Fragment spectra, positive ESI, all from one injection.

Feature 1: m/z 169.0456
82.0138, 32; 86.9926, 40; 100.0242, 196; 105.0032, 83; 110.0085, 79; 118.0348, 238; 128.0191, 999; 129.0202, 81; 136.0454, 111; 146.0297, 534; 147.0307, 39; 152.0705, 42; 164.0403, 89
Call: Probably not a sample metabolite as such: magnesium adduct ion, MgC5H9N2O3+. Estimated probability 0.93. Observed at 0.2 min.

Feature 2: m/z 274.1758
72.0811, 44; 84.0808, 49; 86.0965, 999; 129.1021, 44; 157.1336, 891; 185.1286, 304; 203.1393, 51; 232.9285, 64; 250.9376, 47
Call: Ion C12H24N3O4+, likely [M+H]+ of C12H23N3O4; structure open. Class: Polypeptides. Estimated probability 0.99. Observed at 0.5 min.
Ranked candidates for C12H23N3O4 [M+H]+: 0.27 Leu-Ala-Ala, CC(C)CC(N)C(=O)NC(C)C(=O)NC(C)C(=O)O; 0.11 Ile-Ala-Ala, CCC(C)C(N)C(=O)NC(C)C(=O)NC(C)C(=O)O; 0.06 Ala-Ile-Ala, CCC(C)C(NC(=O)C(C)N)C(=O)NC(C)C(=O)O; 0.04 Ala-Leu-Ala, CC(C)CC(NC(=O)C(C)N)C(=O)NC(C)C(=O)O; 0.52 other
Fragment ions: 72.0811 = C4H10N+; 84.0808 = C5H10N+; 86.0965 = C5H12N+; 129.1021 = C6H13N2O+; 157.1336 = C8H17N2O+; 185.1286 = C9H17N2O2+ (C3H7NO2 lost); 203.1393 = C9H19N2O3+ (C3H5NO lost)

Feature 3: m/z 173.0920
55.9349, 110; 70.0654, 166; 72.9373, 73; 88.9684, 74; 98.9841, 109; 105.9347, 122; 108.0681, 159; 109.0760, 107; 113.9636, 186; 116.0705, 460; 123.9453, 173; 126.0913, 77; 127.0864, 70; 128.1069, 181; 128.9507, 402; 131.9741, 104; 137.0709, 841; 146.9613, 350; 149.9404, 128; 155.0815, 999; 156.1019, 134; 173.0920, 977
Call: Ion C7H13N2O3+, likely [M+H]+ of C7H12N2O3; structure open. Estimated probability 0.77. Observed at 0.3 min.
Fragment ions: 70.0654 = C4H8N+; 108.0681 = C6H8N2+•; 109.0760 = C6H9N2+ (CH2O2 + H2O lost); 116.0705 = C5H10NO2+ (C2H3NO lost); 127.0864 = C6H11N2O+ (CH2O2 lost); 137.0709 = C7H9N2O+ (2 H2O lost); 155.0815 = C7H11N2O2+ (H2O lost); 173.0920 = precursor

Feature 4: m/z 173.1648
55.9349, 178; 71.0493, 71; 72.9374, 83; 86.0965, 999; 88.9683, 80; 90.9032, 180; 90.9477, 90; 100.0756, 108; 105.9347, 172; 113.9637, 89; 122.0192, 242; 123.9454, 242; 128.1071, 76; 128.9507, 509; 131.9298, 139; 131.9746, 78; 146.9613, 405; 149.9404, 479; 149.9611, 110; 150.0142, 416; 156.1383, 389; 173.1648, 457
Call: Composition C9H21N2O+; not identified further. This scan alone may not settle the call. Some main peaks are unassigned, so the spectrum may be mixed. Observed at 0.5 min.

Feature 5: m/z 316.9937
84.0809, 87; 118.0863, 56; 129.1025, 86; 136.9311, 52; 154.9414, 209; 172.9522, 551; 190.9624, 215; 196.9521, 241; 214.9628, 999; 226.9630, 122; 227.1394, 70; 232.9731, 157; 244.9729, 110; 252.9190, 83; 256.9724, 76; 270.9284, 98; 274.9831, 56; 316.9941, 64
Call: Reads as inorganic or metal-containing ion. Estimated probability 0.80. Observed at 0.3 min.

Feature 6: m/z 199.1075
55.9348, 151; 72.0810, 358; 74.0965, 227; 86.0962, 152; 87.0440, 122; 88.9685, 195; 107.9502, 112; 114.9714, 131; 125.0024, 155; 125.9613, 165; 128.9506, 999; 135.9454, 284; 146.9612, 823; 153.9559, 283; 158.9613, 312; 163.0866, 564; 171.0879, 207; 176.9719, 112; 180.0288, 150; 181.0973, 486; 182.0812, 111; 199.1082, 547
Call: Tentative composition C9H15N2O3+. Some main peaks are unassigned, so the spectrum may be mixed. Observed at 0.4 min.

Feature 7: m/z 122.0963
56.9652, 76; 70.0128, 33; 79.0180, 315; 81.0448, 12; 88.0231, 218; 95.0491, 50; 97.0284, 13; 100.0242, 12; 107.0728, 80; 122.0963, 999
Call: Tentative composition C8H12N+. May be an in-source fragment. Observed at 0.4 min.

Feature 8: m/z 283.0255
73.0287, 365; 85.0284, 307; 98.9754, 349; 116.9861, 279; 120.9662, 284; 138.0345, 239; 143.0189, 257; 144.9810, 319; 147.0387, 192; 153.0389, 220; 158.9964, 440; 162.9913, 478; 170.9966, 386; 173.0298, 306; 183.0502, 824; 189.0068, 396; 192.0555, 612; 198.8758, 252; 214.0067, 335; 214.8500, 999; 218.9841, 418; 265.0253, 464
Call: Fragments with one fitting formula: 85.0284 C4H5O2+, 73.0287 C3H5O2+. Observed at 0.2 min.

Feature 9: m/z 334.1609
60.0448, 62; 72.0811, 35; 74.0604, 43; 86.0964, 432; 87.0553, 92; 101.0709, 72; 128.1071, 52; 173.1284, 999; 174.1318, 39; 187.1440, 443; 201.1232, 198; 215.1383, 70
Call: Ion C13H24N3O7+, likely [M+H]+ of C13H23N3O7; structure open. Class: Polypeptides. Estimated probability 0.99. Observed at 0.4 min.
Ranked candidates for C13H23N3O7 [M+H]+: 0.11 Ser-Leu-Asp, CC(C)CC(NC(=O)C(N)CO)C(=O)NC(CC(=O)O)C(=O)O; 0.03 Ser-Ile-Asp, CCC(C)C(NC(=O)C(N)CO)C(=O)NC(CC(=O)O)C(=O)O; 0.86 other
Fragment ions: 60.0448 = C2H6NO+; 74.0604 = C3H8NO+; 86.0964 = C5H12N+; 87.0553 = C3H7N2O+; 101.0709 = C4H9N2O+; 128.1071 = C7H14NO+; 173.1284 = C8H17N2O2+; 187.1440 = C9H19N2O2+; 201.1232 = C9H17N2O3+; 215.1383 = C10H19N2O3+

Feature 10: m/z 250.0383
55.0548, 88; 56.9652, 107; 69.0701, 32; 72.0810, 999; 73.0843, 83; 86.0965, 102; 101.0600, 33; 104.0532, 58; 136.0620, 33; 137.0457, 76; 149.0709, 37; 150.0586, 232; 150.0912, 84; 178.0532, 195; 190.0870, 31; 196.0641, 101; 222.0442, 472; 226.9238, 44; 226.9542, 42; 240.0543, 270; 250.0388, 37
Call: Formula candidates: C8H12NO6S+ 0.37. Mass differences fit CO to 222.0442. Fragments with one fitting formula: 72.0810 C4H10N+, 55.0548 C4H7+. Observed at 0.5 min.

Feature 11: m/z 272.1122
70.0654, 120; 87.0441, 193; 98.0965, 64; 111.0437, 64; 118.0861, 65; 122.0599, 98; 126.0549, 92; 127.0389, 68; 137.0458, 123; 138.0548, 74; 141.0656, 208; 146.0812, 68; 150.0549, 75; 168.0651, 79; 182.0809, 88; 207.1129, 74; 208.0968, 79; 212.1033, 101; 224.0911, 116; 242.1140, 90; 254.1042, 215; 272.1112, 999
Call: Mass differences fit CH2O2 + H2O to 208.0968, C6H10O4 to 126.0549. Fragments with one fitting formula: 146.0812 C6H12NO3+, 141.0656 C6H9N2O2+, 118.0861 C5H12NO2+, 98.0965 C6H12N+, 87.0441 C4H7O2+, 70.0654 C4H8N+. Possible markers: 70.0654 (proline immonium). Observed at 0.3 min.

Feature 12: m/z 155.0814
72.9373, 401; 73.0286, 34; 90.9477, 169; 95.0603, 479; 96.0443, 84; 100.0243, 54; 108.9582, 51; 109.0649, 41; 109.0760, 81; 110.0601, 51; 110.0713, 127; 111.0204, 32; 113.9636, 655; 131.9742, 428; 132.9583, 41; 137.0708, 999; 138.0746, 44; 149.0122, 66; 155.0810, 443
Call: Ion C7H11N2O2+, likely [M+H]+ of C7H10N2O2; structure open. Observed at 0.3 min.

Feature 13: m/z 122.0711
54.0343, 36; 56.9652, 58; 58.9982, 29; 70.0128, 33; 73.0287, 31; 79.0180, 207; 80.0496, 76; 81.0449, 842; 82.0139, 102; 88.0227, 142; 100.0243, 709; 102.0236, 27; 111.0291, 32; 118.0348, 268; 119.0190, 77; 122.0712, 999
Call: Tentative composition C6H8N3+. This spectrum alone may not be enough to confirm it. Observed at 0.3 min.

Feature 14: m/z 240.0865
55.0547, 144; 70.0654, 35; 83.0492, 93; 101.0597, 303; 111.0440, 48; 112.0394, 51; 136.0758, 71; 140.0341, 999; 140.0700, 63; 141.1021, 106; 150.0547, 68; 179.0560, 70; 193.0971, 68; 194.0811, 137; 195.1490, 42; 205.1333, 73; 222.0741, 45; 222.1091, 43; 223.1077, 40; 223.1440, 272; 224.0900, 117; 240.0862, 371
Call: Ion C11H14NO5+, likely [M+H]+ of C11H13NO5; structure open. Estimated probability 0.87. Observed at 0.4 min.
Fragment ions: 55.0547 = C4H7+; 83.0492 = C5H7O+; 101.0597 = C5H9O2+; 111.0440 = C6H7O2+; 112.0394 = C5H6NO2+; 136.0758 = C8H10NO+; 140.0341 = C6H6NO3+; 140.0700 = C7H10NO2+; 150.0547 = C8H8NO2+ (C3H6O3 lost); 194.0811 = C10H12NO3+ (CH2O2 lost); 240.0862 = precursor

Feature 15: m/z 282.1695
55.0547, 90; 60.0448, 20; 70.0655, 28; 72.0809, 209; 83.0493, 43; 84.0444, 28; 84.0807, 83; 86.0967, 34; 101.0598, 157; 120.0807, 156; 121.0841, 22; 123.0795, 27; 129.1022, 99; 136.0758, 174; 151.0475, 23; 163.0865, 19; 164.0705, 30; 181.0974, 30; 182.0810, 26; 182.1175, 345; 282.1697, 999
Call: Tentative composition C15H24NO4+. Estimated probability 0.81. Observed at 0.5 min.
Fragment ions: 55.0547 = C4H7+; 60.0448 = C2H6NO+; 70.0655 = C4H8N+; 72.0809 = C4H10N+; 83.0493 = C5H7O+; 84.0444 = C4H6NO+; 84.0807 = C5H10N+; 86.0967 = C5H12N+; 101.0598 = C5H9O2+; 120.0807 = C8H10N+; 123.0795 = C8H11O+; 136.0758 = C8H10NO+; 164.0705 = C9H10NO2+; 182.0810 = C9H12NO3+; 182.1175 = C10H16NO2+; 282.1697 = precursor

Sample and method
Organism or sample type: Homo sapiens
MS platform: Q Exactive
Dilution factor: DF10
Method: C18 RP-UHPLC Q Exactive positive
Dose: 20 mg feces
Material: feces
Project: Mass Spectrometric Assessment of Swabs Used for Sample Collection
Tags: Swab, metabolomics, GNPS, feces
